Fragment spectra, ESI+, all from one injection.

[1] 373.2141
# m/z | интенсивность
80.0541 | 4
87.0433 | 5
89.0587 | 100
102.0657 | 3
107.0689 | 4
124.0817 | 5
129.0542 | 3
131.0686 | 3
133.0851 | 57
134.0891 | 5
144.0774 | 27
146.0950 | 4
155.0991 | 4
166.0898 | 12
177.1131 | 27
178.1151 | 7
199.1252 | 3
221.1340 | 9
Reads as magnesium adduct ion (MgC11H33N4O8+). RT 2.8 min.

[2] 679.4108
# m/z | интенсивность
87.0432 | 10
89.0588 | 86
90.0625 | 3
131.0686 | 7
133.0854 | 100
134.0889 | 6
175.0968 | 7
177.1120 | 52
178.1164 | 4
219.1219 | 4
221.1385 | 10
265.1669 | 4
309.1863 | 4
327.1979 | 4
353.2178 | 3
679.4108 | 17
Tentatively HO-PEG15-OH, OCCOCCOCCOCCOCCOCCOCCOCCOCCOCCOCCOCCOCCOCCOCCO (C30H62O16, [M+H]+). Likely class: Organooxygen compounds. RT 2.7 min.
Peak formulas, by exact mass: 87.0432 C4H7O2+; 89.0588 C4H9O2+; 133.0854 C6H13O3+; 175.0968 C8H15O4+; 177.1120 C8H17O4+; 679.4108 C30H63O16+ (precursor)
Candidates for C30H62O16 [M+H]+, with the chance of each: HO-PEG15-OH, OCCOCCOCCOCCOCCOCCOCCOCCOCCOCCOCCOCCOCCOCCOCCO 69%; none of these 31%

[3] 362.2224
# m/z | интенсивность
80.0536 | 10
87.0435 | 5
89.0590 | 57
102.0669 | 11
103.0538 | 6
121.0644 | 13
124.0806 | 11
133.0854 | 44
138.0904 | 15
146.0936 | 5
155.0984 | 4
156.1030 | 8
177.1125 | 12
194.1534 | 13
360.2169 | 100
Fragments with one fitting formula: 138.0904 C8H12NO+, 133.0854 C6H13O3+, 121.0644 C8H9O+, 103.0538 C8H7+, 89.0590 C4H9O2+, 87.0435 C4H7O2+. Often a marker: 133.0854 (polyethylene glycol unit), 89.0590 (polyethylene glycol unit); isomers are possible. No confident formula. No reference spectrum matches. RT 2.7 min.

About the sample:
Source: Homo sapiens
MS platform: maXis
Study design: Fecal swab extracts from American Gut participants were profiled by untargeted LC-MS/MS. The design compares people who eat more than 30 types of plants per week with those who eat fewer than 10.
Extract: 90% ethanol-water
Material: feces (swab extract)
Dataset: AMG Veg 500 09222016
Repository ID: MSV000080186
